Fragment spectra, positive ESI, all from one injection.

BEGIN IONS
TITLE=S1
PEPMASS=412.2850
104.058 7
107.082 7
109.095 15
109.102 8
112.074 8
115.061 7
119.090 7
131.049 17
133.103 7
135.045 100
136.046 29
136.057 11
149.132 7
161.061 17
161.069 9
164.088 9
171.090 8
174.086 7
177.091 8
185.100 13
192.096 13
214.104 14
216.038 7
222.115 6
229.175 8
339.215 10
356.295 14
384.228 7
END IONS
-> [M+H]+ of C26H37NO3; a weak lead is Brachystamide b, CC(C)CNC(=O)C=CC=CCCCCCCCCC=Cc1ccc2c(c1)OCO2 or something close to it. Class: Benzodioxoles. (p = 0.65). RT 13.3 min.
Structure candidates for C26H37NO3 [M+H]+, most likely first: Brachystamide b, CC(C)CNC(=O)C=CC=CCCCCCCCCC=Cc1ccc2c(c1)OCO2: 0.15 | CC(C)CNC(=O)C=CC=CCCCCCCC=CCCc1ccc2c(c1)OCO2: 0.08 | not listed: 0.77
Assigned peaks: 356.295 C24H38NO+ loss of C2O2 | 222.115 C12H16NO3+ | 177.091 C11H13O2+ | 161.061 C10H9O2+ | 149.132 C11H17+ | 135.045 C8H7O2+ | 133.103 C10H13+ | 131.049 C9H7O+ | 109.102 C8H13+

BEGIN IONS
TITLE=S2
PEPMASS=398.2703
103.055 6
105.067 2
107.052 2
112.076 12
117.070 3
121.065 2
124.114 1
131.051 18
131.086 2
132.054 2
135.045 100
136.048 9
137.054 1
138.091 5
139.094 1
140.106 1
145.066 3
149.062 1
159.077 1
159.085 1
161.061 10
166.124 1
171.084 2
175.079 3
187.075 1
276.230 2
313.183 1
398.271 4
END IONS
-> [M+H]+ of C25H35NO3; a weak lead is O=C(C=CCCCCCCCCC=Cc1ccc2c(c1)OCO2)N1CCCCC1 or something close to it. (p = 0.52). RT 13.2 min.
Structure candidates for C25H35NO3 [M+H]+, most likely first: O=C(C=CCCCCCCCCC=Cc1ccc2c(c1)OCO2)N1CCCCC1: 0.35 | CC(C)CCNC(=O)C=CC=CCCCCCCC=Cc1ccc2c(c1)OCO2: 0.04 | not listed: 0.61
Assigned peaks: 398.271 C25H36NO3+ precursor | 161.061 C10H9O2+ | 138.091 C8H12NO+ | 135.045 C8H7O2+ | 131.051 C9H7O+ | 112.076 C6H10NO+ | 103.055 C8H7+

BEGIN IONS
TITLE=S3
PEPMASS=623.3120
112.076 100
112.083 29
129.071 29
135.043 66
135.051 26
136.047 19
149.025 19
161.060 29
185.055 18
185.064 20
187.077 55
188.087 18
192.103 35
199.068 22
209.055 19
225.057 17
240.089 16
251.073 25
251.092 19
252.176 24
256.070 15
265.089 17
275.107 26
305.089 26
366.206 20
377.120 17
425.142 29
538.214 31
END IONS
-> Tentative composition C38H43N2O6+. (p = 0.58). RT 12.4 min.
Structure candidates for C38H42N2O6 [M+H]+, most likely first: O=C(C1C(C=CC=Cc2ccc3c(c2)OCO3)C(C=CC=Cc2ccc3c(c2)OCO3)C1C(=O)N1CCCCC1)N1CCCCC1: 0.10 | not listed: 0.90
Assigned peaks: 425.142 C27H21O5+ | 377.120 C26H17O3+ | 275.107 C19H15O2+ | 265.089 C17H13O3+ | 252.176 C18H22N+ | 251.092 C13H15O5+ | 251.073 C16H11O3+ | 240.089 C11H14NO5+ | 225.057 C14H9O3+ | 192.103 C11H14NO2+ | 187.077 C12H11O2+ | 161.060 C10H9O2+ | 149.025 C8H5O3+ | 129.071 C10H9+ | 112.076 C6H10NO+

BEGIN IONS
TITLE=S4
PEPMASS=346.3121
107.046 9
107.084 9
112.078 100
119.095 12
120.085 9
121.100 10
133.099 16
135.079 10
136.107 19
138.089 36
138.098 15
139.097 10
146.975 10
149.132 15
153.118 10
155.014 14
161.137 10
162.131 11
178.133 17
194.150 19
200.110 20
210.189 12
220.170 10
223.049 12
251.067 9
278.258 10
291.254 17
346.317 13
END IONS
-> By mass alone: 112.078 C6H10NO+. No confident formula. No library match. RT 12.3 min.

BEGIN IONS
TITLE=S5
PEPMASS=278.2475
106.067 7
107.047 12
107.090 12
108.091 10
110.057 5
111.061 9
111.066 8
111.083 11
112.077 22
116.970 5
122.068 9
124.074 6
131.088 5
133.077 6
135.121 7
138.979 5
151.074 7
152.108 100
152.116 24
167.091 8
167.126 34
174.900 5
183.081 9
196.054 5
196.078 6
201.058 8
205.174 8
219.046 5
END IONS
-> Tentative composition C18H32NO+. (p = 0.60). RT 12.3 min.
Assigned peaks: 152.108 C9H14NO+ | 131.088 C10H11+ | 112.077 C6H10NO+ | 111.083 C7H11O+

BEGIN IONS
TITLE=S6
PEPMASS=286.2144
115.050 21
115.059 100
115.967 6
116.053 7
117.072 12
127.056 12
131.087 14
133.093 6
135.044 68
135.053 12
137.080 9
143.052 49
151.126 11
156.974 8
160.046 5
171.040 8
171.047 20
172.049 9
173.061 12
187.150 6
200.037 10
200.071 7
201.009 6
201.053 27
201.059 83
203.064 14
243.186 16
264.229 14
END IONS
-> The ion is C17H29NNaO+. Another ion of the same compound would help confirm this. Some main peaks are unassigned, so the spectrum may be mixed. RT 12.4 min.

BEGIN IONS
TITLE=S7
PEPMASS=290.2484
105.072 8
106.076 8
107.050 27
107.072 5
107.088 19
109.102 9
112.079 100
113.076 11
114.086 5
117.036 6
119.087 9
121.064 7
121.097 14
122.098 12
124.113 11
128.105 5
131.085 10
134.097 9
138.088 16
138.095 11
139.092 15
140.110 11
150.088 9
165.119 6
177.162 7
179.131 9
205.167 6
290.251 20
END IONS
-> Tentative composition C19H32NO+. Some main peaks are unassigned, so the spectrum may be mixed. RT 12.8 min.

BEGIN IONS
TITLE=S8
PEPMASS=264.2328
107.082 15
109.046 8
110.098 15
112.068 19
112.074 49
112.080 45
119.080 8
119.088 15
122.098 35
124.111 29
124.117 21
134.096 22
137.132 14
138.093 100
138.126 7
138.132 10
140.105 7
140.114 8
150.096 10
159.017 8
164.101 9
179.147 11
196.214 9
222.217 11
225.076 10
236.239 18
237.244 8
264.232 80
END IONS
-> Tentative composition C17H30NO+. RT 12.4 min.

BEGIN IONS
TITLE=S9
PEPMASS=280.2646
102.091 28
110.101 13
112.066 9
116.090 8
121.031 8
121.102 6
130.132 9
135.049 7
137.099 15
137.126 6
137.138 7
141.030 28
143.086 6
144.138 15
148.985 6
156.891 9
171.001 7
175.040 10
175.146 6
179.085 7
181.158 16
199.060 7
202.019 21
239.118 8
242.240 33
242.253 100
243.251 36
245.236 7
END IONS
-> Tentative composition C18H34NO+. Some main peaks are unassigned, so the spectrum may be mixed. RT 12.7 min.

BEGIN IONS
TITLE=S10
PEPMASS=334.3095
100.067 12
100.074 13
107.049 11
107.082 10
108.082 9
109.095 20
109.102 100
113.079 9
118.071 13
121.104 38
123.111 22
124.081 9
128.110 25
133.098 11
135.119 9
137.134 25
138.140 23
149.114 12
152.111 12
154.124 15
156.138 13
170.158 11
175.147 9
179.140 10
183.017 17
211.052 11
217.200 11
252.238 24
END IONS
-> By mass alone: 137.134 C10H17+, 108.082 C7H10N+, 107.082 C3H11N2O2+. No confident formula. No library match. RT 11.8 min.

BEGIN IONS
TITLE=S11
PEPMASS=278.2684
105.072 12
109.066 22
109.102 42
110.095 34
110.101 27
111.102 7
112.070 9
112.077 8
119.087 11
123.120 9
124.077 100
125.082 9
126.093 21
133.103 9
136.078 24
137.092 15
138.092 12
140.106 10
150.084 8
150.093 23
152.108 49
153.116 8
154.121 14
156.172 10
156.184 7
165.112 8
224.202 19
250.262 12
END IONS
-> No confident formula. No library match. RT 13.0 min.

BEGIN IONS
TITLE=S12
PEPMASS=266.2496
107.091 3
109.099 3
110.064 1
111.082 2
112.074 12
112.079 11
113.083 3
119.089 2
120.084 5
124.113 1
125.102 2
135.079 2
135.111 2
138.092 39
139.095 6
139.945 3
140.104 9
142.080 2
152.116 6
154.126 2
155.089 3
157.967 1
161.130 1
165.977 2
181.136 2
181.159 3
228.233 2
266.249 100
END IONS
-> Tentative composition C17H32NO+. RT 12.9 min.

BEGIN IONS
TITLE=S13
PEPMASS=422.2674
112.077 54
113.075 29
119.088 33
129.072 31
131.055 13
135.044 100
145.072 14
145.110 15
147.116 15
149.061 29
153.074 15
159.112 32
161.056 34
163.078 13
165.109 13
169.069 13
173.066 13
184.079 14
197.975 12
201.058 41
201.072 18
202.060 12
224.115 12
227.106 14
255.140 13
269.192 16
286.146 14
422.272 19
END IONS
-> By mass alone: 112.077 C6H10NO+. No confident formula. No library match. RT 13.2 min.

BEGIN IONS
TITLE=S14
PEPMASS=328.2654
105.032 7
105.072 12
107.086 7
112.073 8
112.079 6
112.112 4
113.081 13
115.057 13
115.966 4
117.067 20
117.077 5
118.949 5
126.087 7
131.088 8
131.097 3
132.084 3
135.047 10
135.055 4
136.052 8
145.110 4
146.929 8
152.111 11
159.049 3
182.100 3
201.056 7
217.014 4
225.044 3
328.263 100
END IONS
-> By mass alone: 112.112 C7H14N+, 107.086 C8H11+. No confident formula. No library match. RT 13.1 min.

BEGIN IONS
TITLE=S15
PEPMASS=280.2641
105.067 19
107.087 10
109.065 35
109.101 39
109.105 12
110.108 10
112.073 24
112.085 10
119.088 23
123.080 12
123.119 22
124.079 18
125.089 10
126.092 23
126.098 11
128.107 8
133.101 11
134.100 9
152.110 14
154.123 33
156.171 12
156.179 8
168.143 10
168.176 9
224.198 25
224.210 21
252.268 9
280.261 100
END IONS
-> By mass alone: 168.176 C11H22N+, 123.119 C9H15+, 107.087 C8H11+. Ranked ion formulas (unconfirmed): C18H34NO+ (44% of fragment height). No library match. RT 13.1 min.

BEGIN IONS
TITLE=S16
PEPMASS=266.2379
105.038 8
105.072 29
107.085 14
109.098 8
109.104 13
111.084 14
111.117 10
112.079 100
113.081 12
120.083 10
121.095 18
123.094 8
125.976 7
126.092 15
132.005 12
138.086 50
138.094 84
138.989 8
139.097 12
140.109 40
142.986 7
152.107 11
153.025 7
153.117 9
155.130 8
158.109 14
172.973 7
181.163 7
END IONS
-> By mass alone: 123.094 C7H11N2+. No confident formula. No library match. RT 12.9 min.

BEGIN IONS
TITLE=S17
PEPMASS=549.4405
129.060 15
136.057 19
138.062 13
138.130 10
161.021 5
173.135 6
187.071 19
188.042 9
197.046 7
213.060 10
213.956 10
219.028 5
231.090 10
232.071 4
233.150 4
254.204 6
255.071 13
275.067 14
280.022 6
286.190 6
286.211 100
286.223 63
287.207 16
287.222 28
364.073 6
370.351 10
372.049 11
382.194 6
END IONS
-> The ion is C34H58N2NaO2+. Another ion of the same compound would help confirm this. RT 12.4 min.

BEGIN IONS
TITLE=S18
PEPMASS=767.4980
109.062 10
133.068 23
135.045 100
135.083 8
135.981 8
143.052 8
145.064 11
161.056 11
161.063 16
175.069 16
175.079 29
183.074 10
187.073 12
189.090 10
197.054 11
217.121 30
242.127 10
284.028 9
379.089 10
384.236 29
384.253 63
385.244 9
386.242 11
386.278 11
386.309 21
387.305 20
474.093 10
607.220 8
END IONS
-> [2M+H]+ of C24H33NO3; a weak lead is guineensine, CC(C)CNC(=O)C=CC=CCCCCCCC=Cc1ccc2c(c1)OCO2 or something close to it. Another ion of the same compound would help confirm this. (p = 0.58). RT 12.2 min.
Assigned peaks: 386.309 C25H40NO2+ | 384.236 C27H30NO+ | 217.121 C9H17N2O4+ | 189.090 C7H13N2O4+ | 187.073 C7H11N2O4+ | 161.056 C5H9N2O4+ | 143.052 C10H7O+ | 135.083 C9H11O+ | 135.045 C8H7O2+ | 109.062 C2H9N2O3+

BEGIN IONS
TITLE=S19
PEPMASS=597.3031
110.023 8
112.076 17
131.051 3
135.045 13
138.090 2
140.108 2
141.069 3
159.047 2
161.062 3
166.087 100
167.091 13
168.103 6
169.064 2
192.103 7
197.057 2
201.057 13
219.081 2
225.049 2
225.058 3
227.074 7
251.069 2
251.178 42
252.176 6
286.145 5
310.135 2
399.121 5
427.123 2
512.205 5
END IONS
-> C36H41N2O6+; most likely C36H40N2O6 as [M+H]+. No structure assigned. (p = 0.87). RT 11.5 min.
Structure candidates for C36H40N2O6 [M+H]+, most likely first: O=C(C1C(C=CC=Cc2ccc3c(c2)OCO3)C(C=Cc2ccc3c(c2)OCO3)C1C(=O)N1CCCCC1)N1CCCCC1: 0.30 | not listed: 0.70
Assigned peaks: 286.145 C17H20NO3+ | 252.176 C18H22N+ | 251.178 C14H23N2O2+ | 201.057 C12H9O3+ | 192.103 C11H14NO2+ | 168.103 C9H14NO2+ | 166.087 C9H12NO2+ | 135.045 C8H7O2+ | 112.076 C6H10NO+ | 110.023 C5H4NO2+

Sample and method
Source: Piper nigrum
Acquired on: Xevo G2 Q-Tof
Extract: methanol
Material: plant fruit
Method: positive ion mode, C18, Xevo G2 Q-TOF
Study: LC-MS/MS data from 337 Medicinal Plants listed in Korean Pharmacopeia
Accession: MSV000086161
